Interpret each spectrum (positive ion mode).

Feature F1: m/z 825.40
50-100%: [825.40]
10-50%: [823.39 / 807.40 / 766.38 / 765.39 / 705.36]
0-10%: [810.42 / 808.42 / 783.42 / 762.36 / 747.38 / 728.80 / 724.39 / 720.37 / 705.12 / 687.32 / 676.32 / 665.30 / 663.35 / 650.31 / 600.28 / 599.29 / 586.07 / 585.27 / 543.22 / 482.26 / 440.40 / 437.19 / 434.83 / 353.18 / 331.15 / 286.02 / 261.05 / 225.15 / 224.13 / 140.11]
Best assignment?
Best ion formula, uncertain: C46H57N4O10+. (p = 0.56). RT 181 s.
Ranked candidates for C46H56N4O10 [M+H]+: 0.30 Vincristine, CCC1(O)CC2CN(CCc3c([nH]c4ccccc34)C(C(=O)OC)(c3cc4c(cc3OC)N(C=O)C3C(O)(C(=O)OC)C(OC(C)=O)C5(CC)C=CCN6CCC43C65)C2)C1 | 0.05 CCC1(O)CC2CN(CCc3c([nH]c4ccccc34)C(C(=O)OC)(c3ccc4c(c3OC)N(C=O)C3C(O)(C(=O)OC)C(OC(C)=O)C5(CC)C=CCN6CCC43C65)C2)C1 | 0.65 not listed

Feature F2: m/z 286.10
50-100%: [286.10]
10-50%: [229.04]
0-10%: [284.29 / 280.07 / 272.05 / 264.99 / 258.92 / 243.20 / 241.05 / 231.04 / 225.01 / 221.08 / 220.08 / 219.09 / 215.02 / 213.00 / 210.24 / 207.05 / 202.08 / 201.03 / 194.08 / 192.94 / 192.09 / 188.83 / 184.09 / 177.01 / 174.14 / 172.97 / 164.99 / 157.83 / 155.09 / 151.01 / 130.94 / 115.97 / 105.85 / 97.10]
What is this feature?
Best ion formula, uncertain: C17H17ClNO+. A better scan would help confirm this. RT 192 s.

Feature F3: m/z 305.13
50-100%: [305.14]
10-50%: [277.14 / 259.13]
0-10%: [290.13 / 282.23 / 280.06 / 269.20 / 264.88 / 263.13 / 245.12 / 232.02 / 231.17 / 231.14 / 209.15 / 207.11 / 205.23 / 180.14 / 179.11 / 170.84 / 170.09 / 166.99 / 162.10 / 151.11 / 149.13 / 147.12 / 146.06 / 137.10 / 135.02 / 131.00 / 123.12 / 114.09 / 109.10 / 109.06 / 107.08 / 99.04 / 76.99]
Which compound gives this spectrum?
Best ion formula, uncertain: C15H22NaO5+. RT 264 s.

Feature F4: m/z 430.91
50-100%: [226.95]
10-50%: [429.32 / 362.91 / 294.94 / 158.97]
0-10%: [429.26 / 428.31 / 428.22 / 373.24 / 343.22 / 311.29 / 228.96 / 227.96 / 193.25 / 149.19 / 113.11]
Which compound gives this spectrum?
Reads as inorganic or metal-containing ion. (p = 0.80). RT 701 s.

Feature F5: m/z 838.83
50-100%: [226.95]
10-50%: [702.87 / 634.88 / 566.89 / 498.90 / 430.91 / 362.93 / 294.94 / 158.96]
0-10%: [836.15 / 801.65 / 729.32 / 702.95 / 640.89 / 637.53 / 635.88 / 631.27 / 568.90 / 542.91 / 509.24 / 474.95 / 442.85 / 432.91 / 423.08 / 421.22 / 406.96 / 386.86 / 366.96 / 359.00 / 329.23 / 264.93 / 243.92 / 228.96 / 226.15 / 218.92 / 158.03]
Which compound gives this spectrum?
Probably not a sample metabolite as such: salt cluster ion, C12H8O20F6Na11+. A better scan would help confirm this. (p = 0.75). RT 713 s.

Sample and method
Acquired on: maXis
Preparation in this study: Compounds in DMSO at 10 mM, pooled from plate wells, analysed by LC-MS/MS on a maXis qTOF.
Material: pooled drug library compounds in DMSO
Run type: standard
Extract: DMSO
Project: FDA(Selleckchemicals) NIHcollectionIandII
MassIVE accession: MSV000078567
